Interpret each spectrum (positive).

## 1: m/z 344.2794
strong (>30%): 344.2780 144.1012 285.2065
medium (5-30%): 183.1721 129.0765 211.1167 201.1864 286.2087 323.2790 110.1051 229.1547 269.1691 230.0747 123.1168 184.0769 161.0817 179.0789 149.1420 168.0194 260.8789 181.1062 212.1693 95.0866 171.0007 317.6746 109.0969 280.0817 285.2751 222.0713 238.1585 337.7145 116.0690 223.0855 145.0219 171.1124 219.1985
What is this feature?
Ion formula C19H38NO4+; adduct and structure open. tR 7.7 min.

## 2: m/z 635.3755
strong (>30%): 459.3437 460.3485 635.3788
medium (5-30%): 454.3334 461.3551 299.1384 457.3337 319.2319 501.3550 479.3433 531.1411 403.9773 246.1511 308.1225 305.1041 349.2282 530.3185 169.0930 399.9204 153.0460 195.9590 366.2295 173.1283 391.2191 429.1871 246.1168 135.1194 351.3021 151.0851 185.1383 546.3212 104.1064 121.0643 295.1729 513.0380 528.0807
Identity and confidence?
Tentative composition C33H56NaO10+. Estimated probability 0.55. tR 7.6 min.
Peaks: 121.0643: C8H9O+; 295.1729: C13H27O7+; 459.3437: C27H48NaO4+; 530.3185: C29H47NaO7+•; 635.3788: C33H56NaO10+ (precursor)

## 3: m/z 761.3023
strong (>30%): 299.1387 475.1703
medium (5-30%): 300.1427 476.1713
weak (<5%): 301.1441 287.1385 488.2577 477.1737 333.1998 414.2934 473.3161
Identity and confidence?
Tentatively Bilirubin glucuronide, C=CC1=C(C)C(=Cc2[nH]c(Cc3[nH]c(C=C4NC(=O)C(C)=C4C=C)c(C)c3CCC(=O)O)c(CCC(=O)OC3OC(C(=O)O)C(O)C(O)C3O)c2C)NC1=O or a related isomer (C39H44N4O12, [M+H]+). Estimated probability 0.53. tR 7.5 min.
Peaks: 299.1387: C17H19N2O3+; 475.1703: C23H27N2O9+
Chance of each structure for C39H44N4O12 [M+H]+: 0.23 Bilirubin glucuronide, C=CC1=C(C)C(=Cc2[nH]c(Cc3[nH]c(C=C4NC(=O)C(C)=C4C=C)c(C)c3CCC(=O)O)c(CCC(=O)OC3OC(C(=O)O)C(O)C(O)C3O)c2C)NC1=O; 0.21 mono(glucosyluronic acid)bilirubin, C=CC1=C(C)C(=Cc2[nH]c(Cc3[nH]c(C=C4NC(=O)C(C)=C4C=C)c(C)c3CCC(=O)OC3OC(C(=O)O)C(O)C(O)C3O)c(CCC(=O)O)c2C)NC1=O; 0.03 C=CC1=C(C)C(=Cc2[nH]c(Cc3[nH]c(C=C4NC(=O)C(C)=C4C=C)c(C)c3CCC(=O)O)c(CCC(=O)OC3C(O)C(O)OC(C(=O)O)C3O)c2C)NC1=O; 0.03 C=CC1=C(C)C(=Cc2[nH]c(Cc3[nH]c(C=C4NC(=O)C(C)=C4C=C)c(C)c3CCC(=O)O)c(CCC(=O)OC3C(O)OC(C(=O)O)C(O)C3O)c2C)NC1=O; 0.50 none of these

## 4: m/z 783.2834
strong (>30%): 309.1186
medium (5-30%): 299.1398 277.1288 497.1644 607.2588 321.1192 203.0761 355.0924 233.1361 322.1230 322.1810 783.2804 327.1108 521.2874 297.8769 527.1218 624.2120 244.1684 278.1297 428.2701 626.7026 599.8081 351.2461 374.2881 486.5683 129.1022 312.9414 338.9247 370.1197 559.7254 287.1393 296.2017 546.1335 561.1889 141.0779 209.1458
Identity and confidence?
Tentative composition C39H44N4NaO12+. This scan alone may not settle the call. Estimated probability 0.71. tR 7.8 min.
Peaks: 129.1022: C6H13N2O+; 296.2017: C20H26NO+; 322.1810: C21H24NO2+; 527.1218: C27H19N4O8+; 783.2804: C39H44N4NaO12+ (precursor)

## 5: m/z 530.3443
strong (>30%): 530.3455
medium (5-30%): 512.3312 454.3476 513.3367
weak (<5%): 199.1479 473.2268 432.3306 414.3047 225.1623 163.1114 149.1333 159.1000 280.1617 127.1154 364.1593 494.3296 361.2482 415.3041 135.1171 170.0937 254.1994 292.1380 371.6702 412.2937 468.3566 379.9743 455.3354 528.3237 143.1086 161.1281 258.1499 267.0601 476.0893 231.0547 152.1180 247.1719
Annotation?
Tentative composition C29H49NNaO6+. This scan alone may not settle the call. tR 7.5 min.

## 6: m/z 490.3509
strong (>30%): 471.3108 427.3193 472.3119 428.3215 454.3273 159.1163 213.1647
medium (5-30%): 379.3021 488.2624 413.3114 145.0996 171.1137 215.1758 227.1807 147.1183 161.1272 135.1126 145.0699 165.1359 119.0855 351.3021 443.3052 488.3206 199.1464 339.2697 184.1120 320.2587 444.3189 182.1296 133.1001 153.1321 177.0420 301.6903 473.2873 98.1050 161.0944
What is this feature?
Tentative composition C29H48NO5+. tR 7.5 min.

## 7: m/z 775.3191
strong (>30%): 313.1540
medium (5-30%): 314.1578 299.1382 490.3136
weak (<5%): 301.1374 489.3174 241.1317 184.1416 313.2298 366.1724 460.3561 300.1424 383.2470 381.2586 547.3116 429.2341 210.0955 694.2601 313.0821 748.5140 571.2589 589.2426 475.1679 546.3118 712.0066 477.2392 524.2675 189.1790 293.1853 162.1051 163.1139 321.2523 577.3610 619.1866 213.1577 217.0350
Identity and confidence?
Ion C40H47N4O12+, likely [M+H]+ of C40H46N4O12; structure open. Estimated probability 0.77. tR 7.7 min.
Peaks: 241.1317: C15H17N2O+; 299.1382: C17H19N2O3+; 301.1374: C13H21N2O6+; 313.1540: C18H21N2O3+
Chance of each structure for C40H46N4O12 [M+H]+: 0.05 C=CC1=C(C)C(=Cc2[nH]c(Cc3[nH]c(C=C4NC(=O)C(C)=C4C=C)c(C)c3CCCC(=O)O)c(CCC(=O)OC3C(O)OC(C(=O)O)C(O)C3O)c2C)NC1=O (in silico); 0.04 C=CC1=C(C)C(=Cc2[nH]c(Cc3[nH]c(C=C4NC(=O)C(C)=C4C=C)c(C)c3CCCC(=O)O)c(CCC(=O)OC3OC(C(=O)O)C(O)C(O)C3O)c2C)NC1=O (in silico); 0.03 C=CC1=C(C)C(=Cc2[nH]c(Cc3[nH]c(C=C4NC(=O)C(C)=C4C=C)c(C)c3CCC(=O)OC3OC(C(=O)O)C(O)C(O)C3O)c(CCCC(=O)O)c2C)NC1=O (in silico); 0.88 none of these

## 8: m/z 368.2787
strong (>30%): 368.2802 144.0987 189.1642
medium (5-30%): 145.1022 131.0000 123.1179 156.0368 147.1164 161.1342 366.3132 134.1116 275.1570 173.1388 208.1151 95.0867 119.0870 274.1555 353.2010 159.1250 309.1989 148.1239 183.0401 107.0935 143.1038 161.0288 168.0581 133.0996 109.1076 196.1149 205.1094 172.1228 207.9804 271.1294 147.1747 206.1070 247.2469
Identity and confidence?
Ion formula C21H38NO4+; adduct and structure open. This scan alone may not settle the call. Some main peaks are unassigned, so the spectrum may be mixed. tR 7.6 min.

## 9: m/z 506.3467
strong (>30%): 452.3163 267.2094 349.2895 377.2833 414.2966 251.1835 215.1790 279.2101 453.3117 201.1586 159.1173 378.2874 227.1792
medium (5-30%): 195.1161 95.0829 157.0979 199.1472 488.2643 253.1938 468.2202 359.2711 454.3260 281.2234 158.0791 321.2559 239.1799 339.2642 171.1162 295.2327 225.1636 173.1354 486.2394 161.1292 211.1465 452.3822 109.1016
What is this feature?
Tentative composition C29H48NO6+. Estimated probability 0.63. tR 7.4 min.
Peaks: 109.1016: C8H13+; 159.1173: C12H15+; 171.1162: C13H15+; 195.1161: C15H15+; 199.1472: C15H19+; 211.1465: C16H19+; 215.1790: C16H23+; 225.1636: C17H21+; 227.1792: C17H23+; 239.1799: C18H23+; 251.1835: C12H27O5+; 253.1938: C19H25+; 267.2094: C20H27+; 349.2895: C26H37+; 359.2711: C27H35+; 377.2833: C27H37O+; 452.3163: C29H42NO3+; 454.3260: C26H46O6+•

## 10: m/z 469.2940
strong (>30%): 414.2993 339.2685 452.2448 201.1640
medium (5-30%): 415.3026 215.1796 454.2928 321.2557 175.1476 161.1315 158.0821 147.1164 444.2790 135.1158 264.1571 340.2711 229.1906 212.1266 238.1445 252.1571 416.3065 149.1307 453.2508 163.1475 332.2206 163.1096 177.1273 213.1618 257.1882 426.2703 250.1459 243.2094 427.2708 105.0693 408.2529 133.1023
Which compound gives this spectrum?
Tentative composition C27H42NaO5+. Another ion of the same compound would help confirm this. Some main peaks are unassigned, so the spectrum may be mixed. tR 7.4 min.

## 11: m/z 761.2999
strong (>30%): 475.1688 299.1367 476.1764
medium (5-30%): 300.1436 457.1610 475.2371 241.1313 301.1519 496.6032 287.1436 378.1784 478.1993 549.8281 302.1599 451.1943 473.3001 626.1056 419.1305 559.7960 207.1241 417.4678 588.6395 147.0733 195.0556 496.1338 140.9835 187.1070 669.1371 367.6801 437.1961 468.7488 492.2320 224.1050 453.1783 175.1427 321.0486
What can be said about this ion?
Tentative composition C39H45N4O12+. Estimated probability 0.57. tR 8.1 min.
Peaks: 175.1427: C8H19N2O2+; 187.1070: C8H15N2O3+; 195.0556: C12H7N2O+; 207.1241: C10H15N4O+; 241.1313: C15H17N2O+; 299.1367: C17H19N2O3+; 300.1436: C14H22NO6+; 302.1599: C14H24NO6+; 321.0486: C17H9N2O5+; 378.1784: C22H24N3O3+; 437.1961: C27H25N4O2+; 476.1764: C20H30NO12+; 496.1338: C24H22N3O9+
Chance of each structure for C39H44N4O12 [M+H]+: 0.15 Bilirubin glucuronide, C=CC1=C(C)C(=Cc2[nH]c(Cc3[nH]c(C=C4NC(=O)C(C)=C4C=C)c(C)c3CCC(=O)O)c(CCC(=O)OC3OC(C(=O)O)C(O)C(O)C3O)c2C)NC1=O; 0.08 mono(glucosyluronic acid)bilirubin, C=CC1=C(C)C(=Cc2[nH]c(Cc3[nH]c(C=C4NC(=O)C(C)=C4C=C)c(C)c3CCC(=O)OC3OC(C(=O)O)C(O)C(O)C3O)c(CCC(=O)O)c2C)NC1=O; 0.05 C=CC1=C(C)C(=CC2=NC(Cc3[nH]c(C=C4NC(=O)C(C)=C4C=C)c(C)c3CCC(=O)OC3OC(C(=O)O)C(O)C(O)C3O)C(CCC(=O)O)=C2C)NC1=O; 0.04 C=CC1=C(C)C(=Cc2[nH]c(Cc3[nH]c(C=C4NC(=O)C(C)=C4C=C)c(C)c3CCC(=O)O)c(CCC(=O)OC3C(O)OC(C(=O)O)C(O)C3O)c2C)NC1=O; 0.68 none of these

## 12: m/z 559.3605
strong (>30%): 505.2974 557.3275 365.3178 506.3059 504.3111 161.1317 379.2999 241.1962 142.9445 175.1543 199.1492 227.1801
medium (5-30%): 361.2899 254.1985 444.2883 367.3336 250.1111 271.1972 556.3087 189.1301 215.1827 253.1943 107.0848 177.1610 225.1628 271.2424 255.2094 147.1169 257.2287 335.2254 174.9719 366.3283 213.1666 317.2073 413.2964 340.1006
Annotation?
Tentative composition C33H51O7+. tR 7.6 min.

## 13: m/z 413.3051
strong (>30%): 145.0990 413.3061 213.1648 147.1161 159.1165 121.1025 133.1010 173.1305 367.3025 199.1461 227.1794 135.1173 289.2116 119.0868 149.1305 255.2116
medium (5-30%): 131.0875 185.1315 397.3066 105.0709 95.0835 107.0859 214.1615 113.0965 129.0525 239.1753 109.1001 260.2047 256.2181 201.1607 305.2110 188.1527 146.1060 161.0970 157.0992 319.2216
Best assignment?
Ion formula C27H41O3+; adduct and structure open. This scan alone may not settle the call. tR 7.6 min.

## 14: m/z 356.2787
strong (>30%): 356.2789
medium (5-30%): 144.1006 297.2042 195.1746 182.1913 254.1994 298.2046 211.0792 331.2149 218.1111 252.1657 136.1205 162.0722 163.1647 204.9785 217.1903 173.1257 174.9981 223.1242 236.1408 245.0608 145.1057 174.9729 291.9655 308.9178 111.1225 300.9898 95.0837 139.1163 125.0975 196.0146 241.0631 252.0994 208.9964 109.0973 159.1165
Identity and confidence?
Tentative composition C20H38NO4+. tR 7.6 min.

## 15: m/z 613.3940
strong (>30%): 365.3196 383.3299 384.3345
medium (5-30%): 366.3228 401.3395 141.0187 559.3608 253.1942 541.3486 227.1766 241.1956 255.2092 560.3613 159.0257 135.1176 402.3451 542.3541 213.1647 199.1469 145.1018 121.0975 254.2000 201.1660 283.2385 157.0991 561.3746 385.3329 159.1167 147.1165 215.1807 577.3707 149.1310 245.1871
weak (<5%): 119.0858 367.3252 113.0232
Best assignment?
Ion formula C33H57O10+; adduct and structure open. Estimated probability 0.98. tR 7.5 min.
Peaks: 113.0232: C5H5O3+; 119.0858: C9H11+; 135.1176: C10H15+; 141.0187: C6H5O4+; 145.1018: C11H13+; 147.1165: C11H15+; 149.1310: C11H17+; 159.1167: C12H15+; 199.1469: C15H19+; 213.1647: C16H21+; 241.1956: C18H25+; 253.1942: C19H25+; 255.2092: C19H27+; 383.3299: C27H43O+; 401.3395: C27H45O2+; 541.3486: C33H49O6+; 559.3608: C33H51O7+; 577.3707: C33H53O8+

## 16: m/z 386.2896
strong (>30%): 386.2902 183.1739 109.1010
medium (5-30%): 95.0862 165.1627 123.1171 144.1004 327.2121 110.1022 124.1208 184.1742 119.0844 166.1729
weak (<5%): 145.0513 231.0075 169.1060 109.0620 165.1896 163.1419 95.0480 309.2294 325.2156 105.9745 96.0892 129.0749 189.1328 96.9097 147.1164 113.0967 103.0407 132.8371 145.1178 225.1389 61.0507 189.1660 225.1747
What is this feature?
Ion C21H40NO5+, likely [M+H]+ of C21H39NO5; structure open. Estimated probability 0.78. tR 7.3 min.
Peaks: 95.0480: C6H7O+; 95.0862: C7H11+; 109.1010: C8H13+; 113.0967: C7H13O+; 119.0844: C9H11+; 123.1171: C9H15+; 144.1004: C7H14NO2+; 147.1164: C11H15+; 165.1627: C12H21+; 183.1739: C12H23O+; 386.2902: C21H40NO5+ (precursor)

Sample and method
Organisms in the study include: Homo sapiens, Rattus norvegicus
MS platform: maXis
Preparation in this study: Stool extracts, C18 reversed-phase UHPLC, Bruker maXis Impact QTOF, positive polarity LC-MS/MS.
Material: stool
Method: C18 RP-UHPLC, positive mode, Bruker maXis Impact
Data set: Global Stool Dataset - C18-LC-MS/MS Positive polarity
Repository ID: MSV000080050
